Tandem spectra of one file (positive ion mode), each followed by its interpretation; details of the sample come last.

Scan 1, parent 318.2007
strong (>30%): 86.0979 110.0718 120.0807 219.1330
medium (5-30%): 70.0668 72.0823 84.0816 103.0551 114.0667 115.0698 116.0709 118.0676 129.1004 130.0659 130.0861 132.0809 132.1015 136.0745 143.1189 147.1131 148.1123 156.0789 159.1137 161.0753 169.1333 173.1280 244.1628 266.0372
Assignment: Best ion formula, uncertain: C14H28N3O5+. This scan alone may not settle the call. Estimated probability 0.64. RT = 194 s.
Peak assignments: 84.0816: C5H10N+; 103.0551: C8H7+; 110.0718: C5H8N3+; 114.0667: C4H8N3O+; 116.0709: C5H10NO2+; 120.0807: C8H10N+; 130.0659: C9H8N+; 130.0861: C6H12NO2+; 132.0809: C9H10N+; 132.1015: C6H14NO2+; 143.1189: C7H15N2O+; 147.1131: C6H15N2O2+; 148.1123: C10H14N+; 159.1137: C7H15N2O2+; 169.1333: C9H17N2O+; 173.1280: C8H17N2O2+

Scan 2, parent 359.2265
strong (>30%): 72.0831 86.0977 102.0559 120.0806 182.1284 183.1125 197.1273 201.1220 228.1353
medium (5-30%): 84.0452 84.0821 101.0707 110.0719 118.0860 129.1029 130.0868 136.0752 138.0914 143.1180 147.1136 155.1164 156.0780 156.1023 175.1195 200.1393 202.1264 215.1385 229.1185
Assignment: Low-mass fragments fit 156.1023 C8H14NO2+, 143.1180 C7H15N2O+, 138.0914 C8H12NO+, 130.0868 C6H12NO2+, 129.1029 C6H13N2O+, 120.0806 C8H10N+, 118.0860 C5H12NO2+, 101.0707 C4H9N2O+. Commonly read as 120.0806 (phenylalanine immonium), though other structures fit. RT = 188 s

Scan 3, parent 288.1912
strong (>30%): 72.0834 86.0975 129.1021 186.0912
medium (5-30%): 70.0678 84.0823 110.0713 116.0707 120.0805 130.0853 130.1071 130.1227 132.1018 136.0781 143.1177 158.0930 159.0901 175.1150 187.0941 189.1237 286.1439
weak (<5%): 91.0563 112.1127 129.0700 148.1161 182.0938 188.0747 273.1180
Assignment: Likely formula C13H25N3O4 ([M+H]+, ion C13H26N3O4+). RT = 190 s

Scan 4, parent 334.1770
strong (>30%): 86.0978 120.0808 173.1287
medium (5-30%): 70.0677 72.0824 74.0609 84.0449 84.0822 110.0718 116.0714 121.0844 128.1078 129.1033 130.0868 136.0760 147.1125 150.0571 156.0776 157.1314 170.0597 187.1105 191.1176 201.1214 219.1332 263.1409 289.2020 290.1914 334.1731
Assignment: Low-mass fragments fit 173.1287 C8H17N2O2+, 147.1125 C6H15N2O2+, 136.0760 C8H10NO+, 130.0868 C6H12NO2+, 120.0808 C8H10N+, 84.0449 C4H6NO+. Commonly read as 136.0760 (tyrosine immonium), 120.0808 (phenylalanine immonium), though other structures fit. RT = 191 s

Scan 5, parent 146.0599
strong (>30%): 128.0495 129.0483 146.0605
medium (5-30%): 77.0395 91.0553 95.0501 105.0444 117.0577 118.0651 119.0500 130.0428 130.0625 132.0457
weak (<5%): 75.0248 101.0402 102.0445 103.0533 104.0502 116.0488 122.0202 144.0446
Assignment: Composition C9H8NO+; not identified further. This scan alone may not settle the call. Estimated probability 0.98. RT = 199 s.
Peak assignments: 77.0395: C6H5+ (C3H3NO lost); 91.0553: C7H7+ (C2HNO lost); 116.0488: C8H6N+ (CH2O lost); 117.0577: C8H7N+•; 118.0651: C8H8N+ (CO lost); 119.0500: C8H7O+ (HCN lost); 128.0495: C9H6N+ (H2O lost); 146.0605: C9H8NO+ (precursor)

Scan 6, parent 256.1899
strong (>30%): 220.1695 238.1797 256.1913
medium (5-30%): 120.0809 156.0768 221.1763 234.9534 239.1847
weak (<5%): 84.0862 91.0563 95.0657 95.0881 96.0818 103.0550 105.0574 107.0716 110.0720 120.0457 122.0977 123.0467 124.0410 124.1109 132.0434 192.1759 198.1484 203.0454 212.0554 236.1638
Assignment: Likely formula C14H25NO3 ([M+H]+, ion C14H26NO3+). This scan alone may not settle the call. Estimated probability 0.80. RT = 187 s.
Peak assignments: 96.0818: C6H10N+; 120.0809: C8H10N+; 220.1695: C14H22NO+ (2 H2O lost); 238.1797: C14H24NO2+ (H2O lost); 256.1913: C14H26NO3+ (precursor)

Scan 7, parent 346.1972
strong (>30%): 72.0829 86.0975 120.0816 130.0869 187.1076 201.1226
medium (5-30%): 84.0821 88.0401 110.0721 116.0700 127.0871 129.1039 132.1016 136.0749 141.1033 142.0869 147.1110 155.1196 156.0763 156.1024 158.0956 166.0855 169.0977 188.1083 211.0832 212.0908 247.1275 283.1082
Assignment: [M+H]+ of C15H27N3O6; a weak lead is Leu-Asp-Val, CC(C)CC(N)C(=O)NC(CC(=O)O)C(=O)NC(C(=O)O)C(C)C or something close to it. Estimated probability 0.51. RT = 192 s.
Peak assignments: 88.0401: C3H6NO2+; 110.0721: C5H8N3+; 116.0700: C5H10NO2+; 120.0816: C8H10N+; 127.0871: C6H11N2O+; 130.0869: C6H12NO2+; 132.1016: C6H14NO2+; 136.0749: C8H10NO+; 142.0869: C7H12NO2+; 156.0763: C6H10N3O2+; 156.1024: C8H14NO2+; 158.0956: C11H12N+; 166.0855: C9H12NO2+; 169.0977: C8H13N2O2+; 187.1076: C8H15N2O3+; 201.1226: C9H17N2O3+; 211.0832: C10H13NO4+•

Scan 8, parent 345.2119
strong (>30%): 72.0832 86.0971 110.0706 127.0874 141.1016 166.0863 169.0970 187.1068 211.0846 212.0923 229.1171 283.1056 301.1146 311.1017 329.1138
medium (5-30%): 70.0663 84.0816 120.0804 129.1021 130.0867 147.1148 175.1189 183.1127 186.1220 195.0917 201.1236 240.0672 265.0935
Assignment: Likely formula C15H28N4O5 ([M+H]+, ion C15H29N4O5+). This scan alone may not settle the call. Estimated probability 0.92. RT = 189 s.
Possible structures for C15H28N4O5 [M+H]+ (probability): Asn-Val-Leu, CC(C)CC(NC(=O)C(NC(=O)C(N)CC(N)=O)C(C)C)C(=O)O: 0.17; Asn-Val-Ile, CCC(C)C(NC(=O)C(NC(=O)C(N)CC(N)=O)C(C)C)C(=O)O: 0.05; other: 0.78
Peak assignments: 84.0816: C5H10N+; 86.0971: C5H12N+; 110.0706: C5H8N3+; 120.0804: C8H10N+; 127.0874: C6H11N2O+; 129.1021: C6H13N2O+; 130.0867: C6H12NO2+; 141.1016: C7H13N2O+; 166.0863: C9H12NO2+; 169.0970: C8H13N2O2+; 175.1189: C6H15N4O2+; 183.1127: C9H15N2O2+; 201.1236: C9H17N2O3+; 211.0846: C10H13NO4+•; 212.0923: C10H14NO4+

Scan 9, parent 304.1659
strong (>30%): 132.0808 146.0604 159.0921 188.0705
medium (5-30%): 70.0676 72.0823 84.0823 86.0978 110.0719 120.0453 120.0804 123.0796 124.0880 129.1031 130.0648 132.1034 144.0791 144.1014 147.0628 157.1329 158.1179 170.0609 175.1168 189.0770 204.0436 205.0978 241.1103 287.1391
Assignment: Likely Val-trp, CC(C)C(N)C(=O)NC(Cc1c[nH]c2ccccc12)C(=O)O or a close isomer (C16H21N3O3, [M+H]+). Estimated probability 0.75. RT = 196 s.
Possible structures for C16H21N3O3 [M+H]+ (probability): Val-trp, CC(C)C(N)C(=O)NC(Cc1c[nH]c2ccccc12)C(=O)O: 0.75; 2-(2-aminopentanoylamino)-3-(1H-indol-3-yl)propanoic acid, CCCC(N)C(=O)NC(Cc1c[nH]c2ccccc12)C(=O)O: 0.08; tryptophylvaline, CC(C)C(NC(=O)C(N)Cc1c[nH]c2ccccc12)C(=O)O: 0.04; other: 0.13
Peak assignments: 110.0719: C5H8N3+; 120.0453: C7H6NO+; 120.0804: C8H10N+; 129.1031: C6H13N2O+; 130.0648: C9H8N+; 132.0808: C9H10N+; 144.1014: C7H14NO2+; 146.0604: C9H8NO+; 157.1329: C8H17N2O+; 158.1179: C8H16NO2+; 159.0921: C10H11N2+; 170.0609: C11H8NO+; 188.0705: C11H10NO2+; 205.0978: C11H13N2O2+ (C5H9NO lost); 241.1103: C15H15NO2+•; 287.1391: C16H19N2O3+ (NH3 lost)

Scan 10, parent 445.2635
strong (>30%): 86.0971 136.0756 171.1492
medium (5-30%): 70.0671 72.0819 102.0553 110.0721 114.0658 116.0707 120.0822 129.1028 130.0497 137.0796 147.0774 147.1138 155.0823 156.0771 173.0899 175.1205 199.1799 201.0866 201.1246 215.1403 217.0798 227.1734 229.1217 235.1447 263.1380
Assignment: Low-mass fragments fit 171.1492 C9H19N2O+, 156.0771 C6H10N3O2+, 136.0756 C8H10NO+, 130.0497 C5H8NO3+, 129.1028 C6H13N2O+, 116.0707 C5H10NO2+, 114.0658 C4H8N3O+, 102.0553 C4H8NO2+. Commonly read as 136.0756 (tyrosine immonium), though other structures fit. RT = 191 s

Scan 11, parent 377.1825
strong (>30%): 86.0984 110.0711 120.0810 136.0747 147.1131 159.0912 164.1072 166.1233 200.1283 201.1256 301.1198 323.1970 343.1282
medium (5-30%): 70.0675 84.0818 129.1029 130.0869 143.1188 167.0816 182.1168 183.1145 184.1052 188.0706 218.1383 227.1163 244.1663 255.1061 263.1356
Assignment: [M+H]+ of C18H24N4O5; a weak lead is Asn-Pro-Phe, NC(=O)CC(N)C(=O)N1CCCC1C(=O)NC(Cc1ccccc1)C(=O)O or something close to it. This scan alone may not settle the call. Estimated probability 0.61. RT = 193 s.
Possible structures for C18H24N4O5 [M+H]+ (probability): Asn-Pro-Phe, NC(=O)CC(N)C(=O)N1CCCC1C(=O)NC(Cc1ccccc1)C(=O)O: 0.61; other: 0.39
Peak assignments: 84.0818: C5H10N+; 110.0711: C5H8N3+; 120.0810: C8H10N+; 129.1029: C6H13N2O+; 130.0869: C6H12NO2+; 136.0747: C6H8N4+•; 143.1188: C7H15N2O+; 147.1131: C6H15N2O2+; 159.0912: C10H11N2+; 164.1072: C10H14NO+; 166.1233: C10H16NO+; 167.0816: C8H11N2O2+; 182.1168: C10H16NO2+; 188.0706: C11H10NO2+; 200.1283: C10H18NO3+; 201.1256: C12H15N3+•; 218.1383: C10H20NO4+; 227.1163: C11H17NO4+•; 263.1356: C9H19N4O5+

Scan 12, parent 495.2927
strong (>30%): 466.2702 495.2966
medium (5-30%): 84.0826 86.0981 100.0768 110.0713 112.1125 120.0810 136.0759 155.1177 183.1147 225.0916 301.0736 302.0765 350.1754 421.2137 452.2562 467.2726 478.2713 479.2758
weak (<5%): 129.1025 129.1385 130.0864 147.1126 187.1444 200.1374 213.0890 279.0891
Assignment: Low-mass fragments fit 155.1177 C8H15N2O+, 147.1126 C6H15N2O2+, 136.0759 C8H10NO+, 130.0864 C6H12NO2+, 129.1385 C7H17N2+, 129.1025 C6H13N2O+, 120.0810 C8H10N+, 112.1125 C7H14N+, 110.0713 C5H8N3+. Commonly read as 136.0759 (tyrosine immonium), 120.0810 (phenylalanine immonium), 110.0713 (histidine immonium), though other structures fit. RT = 201 s

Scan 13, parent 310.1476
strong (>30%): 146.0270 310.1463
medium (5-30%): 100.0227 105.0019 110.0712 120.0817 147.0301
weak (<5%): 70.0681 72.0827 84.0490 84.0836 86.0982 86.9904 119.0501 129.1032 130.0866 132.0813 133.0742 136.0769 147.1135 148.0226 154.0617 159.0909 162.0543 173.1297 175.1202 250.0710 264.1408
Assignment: Best ion formula, uncertain: C16H24NO3S+. This scan alone may not settle the call. Estimated probability 0.72. RT = 184 s.
Possible structures for C16H23NO3S [M+H]+ (probability): CCC(C)(C)c1ccc(OCC2NC(C(=O)O)CS2)cc1: 0.21; Cc1ccc(C(C)(C)C)c(OCC2NC(C(=O)O)CS2)c1: 0.04; other: 0.75
Peak assignments: 120.0817: C8H10N+; 146.0270: C5H8NO2S+; 310.1463: C16H24NO3S+ (precursor)

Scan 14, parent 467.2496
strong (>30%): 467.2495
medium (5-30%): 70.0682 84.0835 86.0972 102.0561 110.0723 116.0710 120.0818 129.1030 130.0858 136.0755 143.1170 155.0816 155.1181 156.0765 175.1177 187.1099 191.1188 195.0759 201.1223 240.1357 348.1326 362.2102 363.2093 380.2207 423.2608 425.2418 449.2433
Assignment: Best ion formula, uncertain: C22H35N4O7+. The call may need more than this one scan. Estimated probability 0.59. RT = 186 s.
Peak assignments: 86.0972: C5H12N+; 116.0710: C5H10NO2+; 120.0818: C8H10N+; 129.1030: C6H13N2O+; 130.0858: C6H12NO2+; 136.0755: C8H10NO+; 143.1170: C7H15N2O+; 155.0816: C7H11N2O2+; 155.1181: C8H15N2O+; 156.0765: C6H10N3O2+; 187.1099: C11H13N3+•; 191.1188: C11H15N2O+; 195.0759: C9H11N2O3+; 240.1357: C13H20O4+•; 348.1326: C17H20N2O6+•; 423.2608: C21H35N4O5+ (CO2 lost); 467.2495: C22H35N4O7+ (precursor)

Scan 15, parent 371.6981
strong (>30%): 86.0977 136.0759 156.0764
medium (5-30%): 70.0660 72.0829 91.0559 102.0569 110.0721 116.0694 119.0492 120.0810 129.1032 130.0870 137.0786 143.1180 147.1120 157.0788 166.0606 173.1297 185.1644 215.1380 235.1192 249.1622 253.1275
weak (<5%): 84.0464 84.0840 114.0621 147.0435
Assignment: Low-mass fragments fit 166.0606 C7H8N3O2+, 156.0764 C6H10N3O2+, 143.1180 C7H15N2O+, 136.0759 C8H10NO+, 120.0810 C8H10N+. Commonly read as 136.0759 (tyrosine immonium), though other structures fit. RT = 188 s

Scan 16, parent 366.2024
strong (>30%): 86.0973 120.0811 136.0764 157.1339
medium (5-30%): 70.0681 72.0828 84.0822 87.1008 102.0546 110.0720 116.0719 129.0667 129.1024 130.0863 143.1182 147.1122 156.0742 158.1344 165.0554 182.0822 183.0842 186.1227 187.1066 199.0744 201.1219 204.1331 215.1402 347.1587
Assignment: [M+H]+ of C18H27N3O5; a weak lead is Ala-Leu-Tyr, CC(C)CC(NC(=O)C(C)N)C(=O)NC(Cc1ccc(O)cc1)C(=O)O or something close to it. Estimated probability 0.51. RT = 192 s.
Possible structures for C18H27N3O5 [M+H]+ (probability): Ala-Leu-Tyr, CC(C)CC(NC(=O)C(C)N)C(=O)NC(Cc1ccc(O)cc1)C(=O)O: 0.07; Leu-Ala-Tyr, CC(C)CC(N)C(=O)NC(C)C(=O)NC(Cc1ccc(O)cc1)C(=O)O: 0.06; Ile-Ala-Tyr, CCC(C)C(N)C(=O)NC(C)C(=O)NC(Cc1ccc(O)cc1)C(=O)O: 0.05; Ala-Ile-Tyr, CCC(C)C(NC(=O)C(C)N)C(=O)NC(Cc1ccc(O)cc1)C(=O)O: 0.04; other: 0.78
Peak assignments: 86.0973: C5H12N+; 102.0546: C4H8NO2+; 110.0720: C5H8N3+; 120.0811: C8H10N+; 129.0667: C5H9N2O2+; 129.1024: C6H13N2O+; 130.0863: C6H12NO2+; 136.0764: C8H10NO+; 143.1182: C7H15N2O+; 147.1122: C6H15N2O2+; 157.1339: C8H17N2O+; 165.0554: C9H9O3+; 182.0822: C9H12NO3+

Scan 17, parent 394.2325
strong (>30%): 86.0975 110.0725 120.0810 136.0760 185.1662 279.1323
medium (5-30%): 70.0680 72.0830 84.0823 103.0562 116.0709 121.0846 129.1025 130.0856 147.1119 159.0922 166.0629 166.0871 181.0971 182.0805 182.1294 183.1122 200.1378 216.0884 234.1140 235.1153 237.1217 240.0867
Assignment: Composition C20H32N3O5+; not identified further. Estimated probability 0.91. RT = 196 s.
Peak assignments: 116.0709: C5H10NO2+; 120.0810: C8H10N+; 129.1025: C6H13N2O+; 130.0856: C6H12NO2+; 136.0760: C8H10NO+; 159.0922: C10H11N2+; 166.0629: C9H10O3+•; 166.0871: C9H12NO2+; 181.0971: C9H13N2O2+; 182.0805: C9H12NO3+; 182.1294: C9H16N3O+; 183.1122: C9H15N2O2+; 240.0867: C11H14NO5+

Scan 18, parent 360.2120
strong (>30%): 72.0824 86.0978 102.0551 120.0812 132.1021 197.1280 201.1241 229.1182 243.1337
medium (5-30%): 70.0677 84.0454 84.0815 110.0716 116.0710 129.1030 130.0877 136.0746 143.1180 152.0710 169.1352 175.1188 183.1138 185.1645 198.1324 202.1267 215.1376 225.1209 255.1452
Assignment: [M+H]+ of C16H29N3O6; a weak lead is Glu-Leu-Val, CC(C)CC(NC(=O)C(N)CCC(=O)O)C(=O)NC(C(=O)O)C(C)C or something close to it. Estimated probability 0.51. RT = 196 s.
Possible structures for C16H29N3O6 [M+H]+ (probability): Val-Glu-Leu, CC(C)CC(NC(=O)C(CCC(=O)O)NC(=O)C(N)C(C)C)C(=O)O: 0.11; Glu-Leu-Val, CC(C)CC(NC(=O)C(N)CCC(=O)O)C(=O)NC(C(=O)O)C(C)C: 0.06; Val-Glu-Ile, CCC(C)C(NC(=O)C(CCC(=O)O)NC(=O)C(N)C(C)C)C(=O)O: 0.06; Glu-Val-Leu, CC(C)CC(NC(=O)C(NC(=O)C(N)CCC(=O)O)C(C)C)C(=O)O: 0.04; Glu-Ile-Val, CCC(C)C(NC(=O)C(N)CCC(=O)O)C(=O)NC(C(=O)O)C(C)C: 0.03; other: 0.70
Peak assignments: 84.0454: C4H6NO+; 84.0815: C5H10N+; 102.0551: C4H8NO2+; 110.0716: C5H8N3+; 116.0710: C5H10NO2+; 120.0812: C8H10N+; 129.1030: C6H13N2O+; 132.1021: C6H14NO2+; 143.1180: C7H15N2O+; 152.0710: C8H10NO2+; 183.1138: C9H15N2O2+; 185.1645: C10H21N2O+; 197.1280: C10H17N2O2+; 201.1241: C9H17N2O3+; 229.1182: C10H17N2O4+; 243.1337: C11H19N2O4+

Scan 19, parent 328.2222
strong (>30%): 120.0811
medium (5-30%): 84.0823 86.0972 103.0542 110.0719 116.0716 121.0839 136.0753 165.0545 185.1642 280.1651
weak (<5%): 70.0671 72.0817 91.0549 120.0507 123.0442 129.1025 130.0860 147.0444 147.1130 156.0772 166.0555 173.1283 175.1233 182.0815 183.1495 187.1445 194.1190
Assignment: [M+H]+ of C16H29N3O4; a weak lead is Ile-Pro-Val, CCC(C)C(N)C(=O)N1CCCC1C(=O)NC(C(=O)O)C(C)C or something close to it. This scan alone may not settle the call. Estimated probability 0.51. RT = 185 s.
Possible structures for C16H29N3O4 [M+H]+ (probability): Leu-Pro-Val, CC(C)CC(N)C(=O)N1CCCC1C(=O)NC(C(=O)O)C(C)C: 0.22; Ile-Pro-Val, CCC(C)C(N)C(=O)N1CCCC1C(=O)NC(C(=O)O)C(C)C: 0.18; other: 0.60
Peak assignments: 86.0972: C5H12N+; 103.0542: C8H7+; 110.0719: C5H8N3+; 116.0716: C5H10NO2+; 120.0811: C8H10N+; 136.0753: C8H10NO+; 165.0545: C9H9O3+; 185.1642: C10H21N2O+; 280.1651: C14H22N3O3+ (C2H8O lost)

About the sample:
Sample origin: Mus musculus
Instrument: maXis
Preparation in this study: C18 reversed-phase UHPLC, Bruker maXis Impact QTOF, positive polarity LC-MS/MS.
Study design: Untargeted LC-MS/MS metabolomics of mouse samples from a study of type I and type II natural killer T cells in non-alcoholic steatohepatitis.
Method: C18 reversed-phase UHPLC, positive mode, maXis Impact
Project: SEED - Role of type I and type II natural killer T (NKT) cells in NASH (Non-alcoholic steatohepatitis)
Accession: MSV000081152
